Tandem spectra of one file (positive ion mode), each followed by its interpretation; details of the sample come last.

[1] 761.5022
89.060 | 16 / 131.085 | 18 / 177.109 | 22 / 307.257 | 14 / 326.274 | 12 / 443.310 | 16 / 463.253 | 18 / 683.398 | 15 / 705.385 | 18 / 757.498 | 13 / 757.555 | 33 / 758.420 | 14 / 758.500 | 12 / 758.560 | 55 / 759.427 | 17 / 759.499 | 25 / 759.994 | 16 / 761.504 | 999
Best ion formula, uncertain: C40H73O13+. This scan alone may not settle the call. Elutes at 6.7 min.

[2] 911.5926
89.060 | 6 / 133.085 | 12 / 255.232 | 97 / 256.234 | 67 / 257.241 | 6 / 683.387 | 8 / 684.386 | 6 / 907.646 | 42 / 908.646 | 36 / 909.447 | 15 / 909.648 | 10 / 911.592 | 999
Likely CCCCCCCCCCCCCC(=O)OCCOCCOCCOCCOCCOCCOCCOCCOCCOCCOCCOCCOCCOCCOCCO or a close isomer (C44H88O17, [M+Na]+). Elutes at 6.8 min.

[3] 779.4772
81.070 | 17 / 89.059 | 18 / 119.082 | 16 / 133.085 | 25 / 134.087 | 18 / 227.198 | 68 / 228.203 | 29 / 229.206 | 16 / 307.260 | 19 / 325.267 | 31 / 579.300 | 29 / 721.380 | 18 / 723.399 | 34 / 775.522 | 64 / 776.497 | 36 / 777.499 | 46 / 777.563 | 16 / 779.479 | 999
By mass alone: 89.059 C4H9O2+, 81.070 C6H9+. Elutes at 6.7 min.

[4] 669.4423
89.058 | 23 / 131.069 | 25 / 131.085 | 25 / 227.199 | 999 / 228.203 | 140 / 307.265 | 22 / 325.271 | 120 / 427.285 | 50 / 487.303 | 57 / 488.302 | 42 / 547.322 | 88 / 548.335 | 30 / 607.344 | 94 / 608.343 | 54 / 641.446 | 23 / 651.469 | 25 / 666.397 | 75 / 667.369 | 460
Likely formula C33H64O13 ([M+H]+, ion C33H65O13+). Confidence 0.74. Elutes at 6.7 min.
Peak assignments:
- 227.199 C14H27O2+
- 325.271 C20H37O3+
Candidates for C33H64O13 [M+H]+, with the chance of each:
- 34% CCCCCCCCCCCC(=O)OCCOCCOCCOCCOCCOCCOCCOCCOCCOCCC(=O)O
- 23% CCCCCCCCCCCC(=O)OCCOCCOCCOCCOCCOCCOCCOCCOCCOCC(=O)OC
- 43% other

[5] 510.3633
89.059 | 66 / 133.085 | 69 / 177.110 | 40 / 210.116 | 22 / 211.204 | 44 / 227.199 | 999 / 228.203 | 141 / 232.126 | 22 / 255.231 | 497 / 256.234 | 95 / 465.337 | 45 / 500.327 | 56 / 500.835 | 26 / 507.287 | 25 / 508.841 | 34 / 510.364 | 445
Best ion formula, uncertain: C25H52NO9+. Confidence 0.66. Elutes at 6.8 min.
Peak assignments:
- 89.059 C4H9O2+
- 133.085 C6H13O3+
- 211.204 C14H27O+
- 227.199 C14H27O2+
- 255.231 C16H31O2+
- 510.364 precursor
Candidates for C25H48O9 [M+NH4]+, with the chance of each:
- 42% CCCCCCCCCCCC(=O)OCCOCCOCCOCCOCCOCC(=O)OC
- 12% CCCCCCCCCCCC(=O)OCCOCCOCCOCCOCCOCCC(=O)O
- 46% other

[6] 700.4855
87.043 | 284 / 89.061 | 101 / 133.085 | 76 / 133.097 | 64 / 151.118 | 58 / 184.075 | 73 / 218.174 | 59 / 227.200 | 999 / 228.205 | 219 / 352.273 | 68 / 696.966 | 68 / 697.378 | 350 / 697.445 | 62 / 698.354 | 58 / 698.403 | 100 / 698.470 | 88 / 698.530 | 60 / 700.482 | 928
Tentatively CCCCCCCCCCCC(=O)OCCOCCOCCOCCOCCOCCOCCOCCOCCOCCOC(C)=O or a related isomer (C34H66O13, [M+NH4]+). This scan alone may not settle the call. Confidence 0.69. Elutes at 6.8 min.
Peak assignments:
- 87.043 C4H7O2+
- 184.075 C12H10NO+
- 218.174 C11H24NO3+
- 227.200 C14H27O2+
- 700.482 precursor
Candidates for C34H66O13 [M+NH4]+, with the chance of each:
- 69% CCCCCCCCCCCC(=O)OCCOCCOCCOCCOCCOCCOCCOCCOCCOCCOC(C)=O
- 3% CCCCCCCCCCCC(=O)OCCOCCOCCOCCOCCOCCOCCOCCOCCOCCC(=O)OC
- 28% other

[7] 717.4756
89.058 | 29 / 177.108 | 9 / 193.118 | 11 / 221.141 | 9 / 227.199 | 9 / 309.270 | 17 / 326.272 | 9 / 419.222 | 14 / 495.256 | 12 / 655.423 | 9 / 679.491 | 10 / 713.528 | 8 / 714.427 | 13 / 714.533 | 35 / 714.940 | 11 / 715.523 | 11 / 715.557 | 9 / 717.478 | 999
Best ion formula, uncertain: C38H69O12+. This scan alone may not settle the call. Elutes at 6.7 min.

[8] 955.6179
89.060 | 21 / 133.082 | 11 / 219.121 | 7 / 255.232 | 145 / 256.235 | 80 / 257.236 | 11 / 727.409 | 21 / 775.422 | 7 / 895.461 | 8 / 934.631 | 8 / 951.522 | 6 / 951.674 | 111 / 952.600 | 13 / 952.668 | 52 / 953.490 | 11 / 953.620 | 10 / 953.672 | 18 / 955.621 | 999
Ion formula C46H92NaO18+; adduct and structure open. This ion alone may not settle the call. Elutes at 6.8 min.

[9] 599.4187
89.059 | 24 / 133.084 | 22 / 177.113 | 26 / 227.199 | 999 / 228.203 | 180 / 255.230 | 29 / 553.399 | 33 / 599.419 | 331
Best ion formula, uncertain: C33H59O9+. This scan alone may not settle the call. Confidence 0.82. Elutes at 6.7 min.
Peak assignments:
- 227.199 C14H27O2+
- 599.419 precursor
Candidates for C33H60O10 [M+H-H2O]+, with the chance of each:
- 19% Nonoxynol-9, CCCCCCCCCc1ccc(OCCOCCOCCOCCOCCOCCOCCOCCOCCO)cc1
- 81% other

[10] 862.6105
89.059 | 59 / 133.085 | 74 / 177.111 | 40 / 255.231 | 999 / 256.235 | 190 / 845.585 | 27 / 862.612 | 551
Likely CCCCCCCCCCCCCC(=O)OCCOCCOCCOCCOCCOCCOCCOCCOCCOCCOCCOCCOCCOCCO or a close isomer (C42H84O16, [M+NH4]+). Likely class: Fatty Acyls. Confidence 0.78. Elutes at 6.8 min.
Peak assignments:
- 89.059 C4H9O2+
- 133.085 C6H13O3+
- 177.111 C8H17O4+
- 255.231 C16H31O2+
- 862.612 precursor
Candidates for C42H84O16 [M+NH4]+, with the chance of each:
- 78% CCCCCCCCCCCCCC(=O)OCCOCCOCCOCCOCCOCCOCCOCCOCCOCCOCCOCCOCCOCCO
- 22% other

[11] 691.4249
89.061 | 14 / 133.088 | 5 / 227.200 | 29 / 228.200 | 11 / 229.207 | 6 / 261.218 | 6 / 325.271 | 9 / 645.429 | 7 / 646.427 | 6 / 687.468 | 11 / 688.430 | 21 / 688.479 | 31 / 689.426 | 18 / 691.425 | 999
Best ion formula, uncertain: C33H64NaO13+. This ion alone may not settle the call. Elutes at 6.7 min.

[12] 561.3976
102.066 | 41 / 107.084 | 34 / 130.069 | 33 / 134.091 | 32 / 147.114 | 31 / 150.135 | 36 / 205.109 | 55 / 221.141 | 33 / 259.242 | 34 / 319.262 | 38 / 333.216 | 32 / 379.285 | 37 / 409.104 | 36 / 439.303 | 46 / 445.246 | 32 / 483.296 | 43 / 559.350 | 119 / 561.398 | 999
Best ion formula, uncertain: C28H58NaO9+. This scan alone may not settle the call. Elutes at 6.6 min.

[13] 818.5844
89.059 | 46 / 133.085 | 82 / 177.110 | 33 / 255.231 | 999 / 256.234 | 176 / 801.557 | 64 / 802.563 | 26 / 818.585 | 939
Likely CCCCCCCCCCCCCC(=O)OCCOCCOCCOCCOCCOCCOCCOCCOCCOCCOCCOCCOCCO or a close isomer (C40H80O15, [M+NH4]+). Likely class: Fatty Acyls. Confidence 0.78. Elutes at 6.9 min.
Peak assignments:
- 89.059 C4H9O2+
- 133.085 C6H13O3+
- 255.231 C16H31O2+
- 801.557 C40H81O15+ (loss of NH3)
- 818.585 precursor
Candidates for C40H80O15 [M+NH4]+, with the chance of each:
- 78% CCCCCCCCCCCCCC(=O)OCCOCCOCCOCCOCCOCCOCCOCCOCCOCCOCCOCCOCCO
- 22% other

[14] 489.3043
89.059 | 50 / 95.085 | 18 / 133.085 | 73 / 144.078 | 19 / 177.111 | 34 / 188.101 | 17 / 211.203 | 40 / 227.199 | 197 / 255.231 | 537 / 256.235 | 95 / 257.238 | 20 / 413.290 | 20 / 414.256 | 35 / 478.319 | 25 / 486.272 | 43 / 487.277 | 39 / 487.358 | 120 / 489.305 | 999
Best ion formula, uncertain: C25H45O9+. This spectrum alone may not be enough to confirm it. Confidence 0.59. Elutes at 6.8 min.
Peak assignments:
- 89.059 C4H9O2+
- 133.085 C6H13O3+
- 177.111 C8H17O4+
- 227.199 C14H27O2+
- 255.231 C16H31O2+
- 489.305 precursor

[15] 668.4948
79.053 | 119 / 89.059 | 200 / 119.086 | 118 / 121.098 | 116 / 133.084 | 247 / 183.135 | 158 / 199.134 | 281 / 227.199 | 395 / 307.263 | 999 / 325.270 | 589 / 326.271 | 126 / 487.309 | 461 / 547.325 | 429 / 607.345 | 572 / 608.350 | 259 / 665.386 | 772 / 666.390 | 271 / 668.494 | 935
Best ion formula, uncertain: C34H70NO11+. This spectrum alone may not be enough to confirm it. Elutes at 6.7 min.

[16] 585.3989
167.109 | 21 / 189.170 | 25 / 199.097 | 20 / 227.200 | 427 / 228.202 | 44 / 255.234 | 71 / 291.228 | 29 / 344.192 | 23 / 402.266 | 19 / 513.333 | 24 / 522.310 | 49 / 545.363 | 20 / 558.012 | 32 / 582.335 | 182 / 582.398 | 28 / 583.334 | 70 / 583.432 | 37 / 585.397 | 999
Best ion formula, uncertain: C32H57O9+. This scan alone may not settle the call. Confidence 0.77. Elutes at 6.8 min.
Peak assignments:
- 199.097 C10H15O4+
- 227.200 C14H27O2+
- 585.397 precursor
Candidates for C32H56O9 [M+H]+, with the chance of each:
- 10% CCCCCCCCCCCC(=O)OCCOCCOCCOCCOCCOCCOCCOc1ccccc1
- 90% other

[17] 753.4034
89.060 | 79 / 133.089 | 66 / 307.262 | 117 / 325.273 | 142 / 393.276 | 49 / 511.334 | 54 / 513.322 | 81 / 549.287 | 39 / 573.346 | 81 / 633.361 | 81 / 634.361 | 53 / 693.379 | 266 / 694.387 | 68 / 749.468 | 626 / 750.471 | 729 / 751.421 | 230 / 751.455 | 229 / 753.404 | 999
Mass differences fit C2H4O2 to 693.379. By mass alone: 89.060 C4H9O2+. Elutes at 6.7 min.

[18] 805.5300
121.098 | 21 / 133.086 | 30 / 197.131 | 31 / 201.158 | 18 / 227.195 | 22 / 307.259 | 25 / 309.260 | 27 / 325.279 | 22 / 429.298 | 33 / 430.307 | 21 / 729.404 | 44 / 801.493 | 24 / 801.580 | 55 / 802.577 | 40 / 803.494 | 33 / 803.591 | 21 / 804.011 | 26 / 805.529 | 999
By mass alone: 133.086 C6H13O3+. Elutes at 6.7 min.

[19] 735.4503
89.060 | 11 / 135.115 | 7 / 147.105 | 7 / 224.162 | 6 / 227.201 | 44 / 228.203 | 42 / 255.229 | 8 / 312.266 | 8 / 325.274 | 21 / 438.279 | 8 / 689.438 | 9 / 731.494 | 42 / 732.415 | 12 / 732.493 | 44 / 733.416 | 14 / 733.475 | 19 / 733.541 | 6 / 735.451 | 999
Best ion formula, uncertain: C35H68NaO14+. This ion alone may not settle the call. Elutes at 6.7 min.

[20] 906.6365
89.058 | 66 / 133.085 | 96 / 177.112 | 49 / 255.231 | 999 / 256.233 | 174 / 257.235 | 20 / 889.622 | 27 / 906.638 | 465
Best ion formula, uncertain: C44H92NO17+. This ion alone may not settle the call. Confidence 0.69. Elutes at 6.8 min.
Peak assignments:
- 177.112 C8H17O4+
- 255.231 C16H31O2+
- 906.638 precursor

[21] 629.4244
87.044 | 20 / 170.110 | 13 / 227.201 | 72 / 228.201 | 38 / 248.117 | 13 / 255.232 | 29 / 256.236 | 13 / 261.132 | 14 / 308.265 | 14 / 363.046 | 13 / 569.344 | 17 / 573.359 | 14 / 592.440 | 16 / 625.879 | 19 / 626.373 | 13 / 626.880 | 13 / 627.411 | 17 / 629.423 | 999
Best ion formula, uncertain: C34H61O10+. This scan alone may not settle the call. Elutes at 6.8 min.

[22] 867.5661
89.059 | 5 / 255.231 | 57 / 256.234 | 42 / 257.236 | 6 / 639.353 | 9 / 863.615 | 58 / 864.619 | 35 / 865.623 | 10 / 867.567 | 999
Best ion formula, uncertain: C42H84NaO16+. This ion alone may not settle the call. Elutes at 6.8 min.

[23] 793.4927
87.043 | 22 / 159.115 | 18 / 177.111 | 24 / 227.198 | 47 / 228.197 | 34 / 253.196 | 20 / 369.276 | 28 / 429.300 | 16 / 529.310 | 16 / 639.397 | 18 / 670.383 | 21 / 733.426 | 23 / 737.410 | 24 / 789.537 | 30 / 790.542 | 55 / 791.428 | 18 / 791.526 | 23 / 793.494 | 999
Ion formula C38H74NaO15+; adduct and structure open. This ion alone may not settle the call. Elutes at 6.7 min.

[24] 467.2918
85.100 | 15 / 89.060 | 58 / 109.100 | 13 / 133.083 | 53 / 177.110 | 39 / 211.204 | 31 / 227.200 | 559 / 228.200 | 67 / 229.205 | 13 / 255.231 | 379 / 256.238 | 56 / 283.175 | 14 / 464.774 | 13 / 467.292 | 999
Best ion formula, uncertain: C28H39N2O4+. This scan alone may not settle the call. Confidence 0.76. Elutes at 6.8 min.
Peak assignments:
- 227.200 C14H27O2+
- 255.231 C16H31O2+
- 467.292 precursor

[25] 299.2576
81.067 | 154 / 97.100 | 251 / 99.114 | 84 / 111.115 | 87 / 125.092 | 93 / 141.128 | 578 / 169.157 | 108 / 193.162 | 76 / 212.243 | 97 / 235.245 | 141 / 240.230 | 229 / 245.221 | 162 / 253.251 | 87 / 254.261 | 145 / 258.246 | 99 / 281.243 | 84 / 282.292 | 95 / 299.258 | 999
Ion formula C18H35O3+; adduct and structure open. Elutes at 6.7 min.

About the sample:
Organism or sample type: Homo sapiens
MS platform: maXis impact HD
Study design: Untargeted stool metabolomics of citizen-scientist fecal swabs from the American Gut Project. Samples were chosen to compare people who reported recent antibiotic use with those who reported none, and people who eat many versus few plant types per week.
Extract: 90% ethanol-water
Method: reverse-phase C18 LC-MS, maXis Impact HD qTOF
Material: stool (fecal swab)
Data set: American Gut Phase 1 - Metabolomics
